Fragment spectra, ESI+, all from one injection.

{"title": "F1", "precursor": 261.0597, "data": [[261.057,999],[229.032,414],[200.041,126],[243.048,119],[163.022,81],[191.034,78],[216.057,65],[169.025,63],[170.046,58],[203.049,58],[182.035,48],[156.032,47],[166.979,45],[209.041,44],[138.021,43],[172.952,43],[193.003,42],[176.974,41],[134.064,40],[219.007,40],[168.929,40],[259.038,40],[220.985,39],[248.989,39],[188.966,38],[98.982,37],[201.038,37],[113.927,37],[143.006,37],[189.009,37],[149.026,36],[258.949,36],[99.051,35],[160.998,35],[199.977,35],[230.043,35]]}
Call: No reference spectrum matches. Formula: undetermined. Losses from the precursor: H2O to 243.048, CH4O to 229.032. tR 0.3 min.

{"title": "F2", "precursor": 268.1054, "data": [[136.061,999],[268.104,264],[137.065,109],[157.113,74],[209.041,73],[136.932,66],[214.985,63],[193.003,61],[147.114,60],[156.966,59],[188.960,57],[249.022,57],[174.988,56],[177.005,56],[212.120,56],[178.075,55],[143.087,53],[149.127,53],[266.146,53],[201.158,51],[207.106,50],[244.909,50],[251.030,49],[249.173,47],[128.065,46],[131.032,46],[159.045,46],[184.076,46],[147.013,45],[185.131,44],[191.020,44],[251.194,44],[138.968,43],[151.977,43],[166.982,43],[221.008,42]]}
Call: Best ion formula, uncertain: C10H14N5O4+. tR 0.5 min.
Annotated peaks: 268.104 C10H14N5O4+ precursor; 136.061 C5H6N5+; 131.032 C5H7O4+

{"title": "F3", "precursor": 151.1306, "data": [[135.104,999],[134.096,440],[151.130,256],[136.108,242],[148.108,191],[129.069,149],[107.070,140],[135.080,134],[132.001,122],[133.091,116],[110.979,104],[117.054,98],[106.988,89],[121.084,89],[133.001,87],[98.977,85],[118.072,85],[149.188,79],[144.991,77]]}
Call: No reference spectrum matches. Formula: undetermined. Small ions: 121.084 C5H13O3+. tR 1.5 min.

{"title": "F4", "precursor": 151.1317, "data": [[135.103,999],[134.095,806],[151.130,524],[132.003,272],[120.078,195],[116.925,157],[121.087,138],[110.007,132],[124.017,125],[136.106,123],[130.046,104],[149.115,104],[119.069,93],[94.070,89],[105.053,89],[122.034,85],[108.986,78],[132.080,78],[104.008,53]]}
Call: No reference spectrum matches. Formula: undetermined. Small ions: 149.115 C7H17O3+. tR 2.6 min.

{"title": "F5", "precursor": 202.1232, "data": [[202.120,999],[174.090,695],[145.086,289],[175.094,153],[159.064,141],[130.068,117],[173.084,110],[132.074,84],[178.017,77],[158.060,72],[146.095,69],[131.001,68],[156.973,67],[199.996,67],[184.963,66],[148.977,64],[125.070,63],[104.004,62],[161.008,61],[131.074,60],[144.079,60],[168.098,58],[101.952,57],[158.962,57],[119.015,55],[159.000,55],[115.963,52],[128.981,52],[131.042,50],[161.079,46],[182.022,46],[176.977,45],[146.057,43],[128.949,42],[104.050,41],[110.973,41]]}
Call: Ion C13H16NO+, likely [M+H]+ of C13H15NO; structure open. tR 3.8 min.
Chance of each structure for C13H15NO [M+H]+: 6-ethoxy-2,4-dimethylquinoline, CCOc1ccc2nc(C)cc(C)c2c1 0.38; 6-ethoxy-2,3-dimethylquinoline, CCOc1ccc2nc(C)c(C)cc2c1 0.05; other 0.57
Annotated peaks: 202.120 C13H16NO+ precursor; 174.090 C11H12NO+ (loss of C2H4); 158.060 C10H8NO+ (loss of C3H8); 146.095 C10H12N+ (loss of C3H4O); 144.079 C10H10N+ (loss of C3H6O); 104.050 C7H6N+ (loss of C6H10O)

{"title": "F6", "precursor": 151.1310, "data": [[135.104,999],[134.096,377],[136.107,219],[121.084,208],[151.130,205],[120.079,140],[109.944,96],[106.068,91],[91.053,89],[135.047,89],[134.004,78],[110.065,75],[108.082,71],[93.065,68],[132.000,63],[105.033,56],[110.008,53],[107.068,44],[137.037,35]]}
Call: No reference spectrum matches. Formula: undetermined. Small ions: 121.084 C5H13O3+. tR 4.0 min.

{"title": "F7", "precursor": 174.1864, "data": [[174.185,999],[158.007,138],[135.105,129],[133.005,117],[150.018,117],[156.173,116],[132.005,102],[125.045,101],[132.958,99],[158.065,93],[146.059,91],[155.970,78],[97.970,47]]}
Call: Best ion formula, uncertain: C10H24NO+. A better scan would help confirm this. tR 4.4 min.

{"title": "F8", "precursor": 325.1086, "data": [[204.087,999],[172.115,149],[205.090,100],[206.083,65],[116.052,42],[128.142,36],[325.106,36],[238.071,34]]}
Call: Ion C12H25N2O2S3+, likely [M+H]+ of C12H24N2O2S3; structure open. tR 5.9 min.
Chance of each structure for C12H24N2O2S3 [M+H]+: CCCCN(CCCC)C(=S)SSCC(N)C(=O)O (in silico) 0.21; other 0.79
Annotated peaks: 325.106 C12H25N2O2S3+ precursor; 204.087 C9H18NS2+; 172.115 C9H18NS+; 116.052 C5H10NS+

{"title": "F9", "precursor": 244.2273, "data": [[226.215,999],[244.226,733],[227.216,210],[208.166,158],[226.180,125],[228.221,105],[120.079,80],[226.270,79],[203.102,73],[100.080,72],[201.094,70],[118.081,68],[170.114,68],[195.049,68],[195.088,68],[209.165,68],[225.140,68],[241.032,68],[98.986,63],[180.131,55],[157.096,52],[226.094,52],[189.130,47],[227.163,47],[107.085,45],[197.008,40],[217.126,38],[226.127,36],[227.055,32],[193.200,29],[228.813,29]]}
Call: Best ion formula, uncertain: C14H30NO2+. tR 6.1 min.
Annotated peaks: 244.226 C14H30NO2+ precursor; 226.215 C14H28NO+ (loss of H2O); 107.085 C8H11+

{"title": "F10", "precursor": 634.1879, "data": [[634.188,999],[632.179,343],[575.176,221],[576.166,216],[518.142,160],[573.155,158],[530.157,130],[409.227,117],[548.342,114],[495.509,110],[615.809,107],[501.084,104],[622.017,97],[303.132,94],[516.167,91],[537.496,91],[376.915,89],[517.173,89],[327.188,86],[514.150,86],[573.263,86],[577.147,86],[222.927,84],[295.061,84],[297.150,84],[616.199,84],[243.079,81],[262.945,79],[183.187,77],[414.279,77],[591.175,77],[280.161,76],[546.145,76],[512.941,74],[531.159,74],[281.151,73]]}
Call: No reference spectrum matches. Formula: undetermined. Losses from the precursor: HNCO to 591.175. tR 6.7 min.

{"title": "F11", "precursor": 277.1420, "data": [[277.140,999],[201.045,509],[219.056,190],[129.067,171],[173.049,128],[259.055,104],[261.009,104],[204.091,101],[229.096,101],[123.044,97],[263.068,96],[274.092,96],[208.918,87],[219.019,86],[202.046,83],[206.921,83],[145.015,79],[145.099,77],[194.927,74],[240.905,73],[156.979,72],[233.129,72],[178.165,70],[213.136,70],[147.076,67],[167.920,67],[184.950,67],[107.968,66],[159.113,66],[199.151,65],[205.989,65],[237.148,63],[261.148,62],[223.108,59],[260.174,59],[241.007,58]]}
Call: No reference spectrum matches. Formula: undetermined. Losses from the precursor: 3 H2O to 223.108, C5H8O4 to 145.099. tR 6.7 min.

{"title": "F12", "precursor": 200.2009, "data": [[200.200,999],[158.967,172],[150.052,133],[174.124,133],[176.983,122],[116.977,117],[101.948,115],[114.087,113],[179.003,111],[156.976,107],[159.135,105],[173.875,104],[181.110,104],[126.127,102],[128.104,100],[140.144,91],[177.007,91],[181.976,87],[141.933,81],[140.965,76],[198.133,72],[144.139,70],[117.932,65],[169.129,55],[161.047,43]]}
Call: Best ion formula, uncertain: C12H26NO+. A better scan would help confirm this. Much of the strong signal is not assigned to this ion. tR 7.7 min.

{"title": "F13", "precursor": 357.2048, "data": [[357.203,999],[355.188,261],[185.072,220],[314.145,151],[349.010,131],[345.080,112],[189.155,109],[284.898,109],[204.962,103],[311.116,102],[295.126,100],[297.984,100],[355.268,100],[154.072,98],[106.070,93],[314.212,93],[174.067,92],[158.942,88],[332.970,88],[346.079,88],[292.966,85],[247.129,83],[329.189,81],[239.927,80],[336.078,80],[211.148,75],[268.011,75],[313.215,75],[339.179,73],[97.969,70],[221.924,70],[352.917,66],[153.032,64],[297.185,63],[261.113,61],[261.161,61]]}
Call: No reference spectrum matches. Formula: undetermined. Losses from the precursor: CO2 to 313.215, C2H4O2 to 297.185, C6H10O4 to 211.148. tR 8.2 min.

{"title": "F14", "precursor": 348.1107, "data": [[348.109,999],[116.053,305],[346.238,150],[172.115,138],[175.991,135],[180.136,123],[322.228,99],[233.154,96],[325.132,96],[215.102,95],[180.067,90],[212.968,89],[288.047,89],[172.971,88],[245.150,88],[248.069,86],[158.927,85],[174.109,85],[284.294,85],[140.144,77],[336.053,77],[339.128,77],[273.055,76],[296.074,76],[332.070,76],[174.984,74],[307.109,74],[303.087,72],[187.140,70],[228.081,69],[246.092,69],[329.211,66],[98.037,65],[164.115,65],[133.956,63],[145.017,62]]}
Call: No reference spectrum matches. Formula: undetermined. Losses from the precursor: CH3NO to 303.087. Small ions: 140.144 C9H18N+. tR 8.2 min.

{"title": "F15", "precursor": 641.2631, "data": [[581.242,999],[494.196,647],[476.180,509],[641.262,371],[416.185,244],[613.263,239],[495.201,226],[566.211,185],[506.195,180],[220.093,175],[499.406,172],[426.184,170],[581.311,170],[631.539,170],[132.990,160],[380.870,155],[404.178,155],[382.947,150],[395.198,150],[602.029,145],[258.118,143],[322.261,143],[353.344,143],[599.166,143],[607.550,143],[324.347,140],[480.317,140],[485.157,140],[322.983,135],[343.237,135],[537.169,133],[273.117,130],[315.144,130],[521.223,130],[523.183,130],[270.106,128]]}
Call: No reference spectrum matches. Candidate ion formulas, none certain: C34H41O12+, score 0.18. Losses from the precursor: CO to 613.263, C2H4O2 to 581.242. tR 8.5 min.

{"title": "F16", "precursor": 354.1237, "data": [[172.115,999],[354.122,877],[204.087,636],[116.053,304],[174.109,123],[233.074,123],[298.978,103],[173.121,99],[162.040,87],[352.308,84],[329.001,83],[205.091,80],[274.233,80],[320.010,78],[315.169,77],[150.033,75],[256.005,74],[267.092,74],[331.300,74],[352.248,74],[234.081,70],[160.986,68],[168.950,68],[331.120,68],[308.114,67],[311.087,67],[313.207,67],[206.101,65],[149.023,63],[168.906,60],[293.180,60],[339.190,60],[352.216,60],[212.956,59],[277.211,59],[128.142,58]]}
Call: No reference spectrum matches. Formula: undetermined. Small ions: 128.142 C8H18N+. tR 8.7 min.

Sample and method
Source given for the study: mixed oral bacterial isolates
Mass spectrometer: maXis
Preparation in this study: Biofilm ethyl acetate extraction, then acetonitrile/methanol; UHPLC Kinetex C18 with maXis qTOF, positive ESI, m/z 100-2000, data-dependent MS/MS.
Material: biofilm extract
Dataset: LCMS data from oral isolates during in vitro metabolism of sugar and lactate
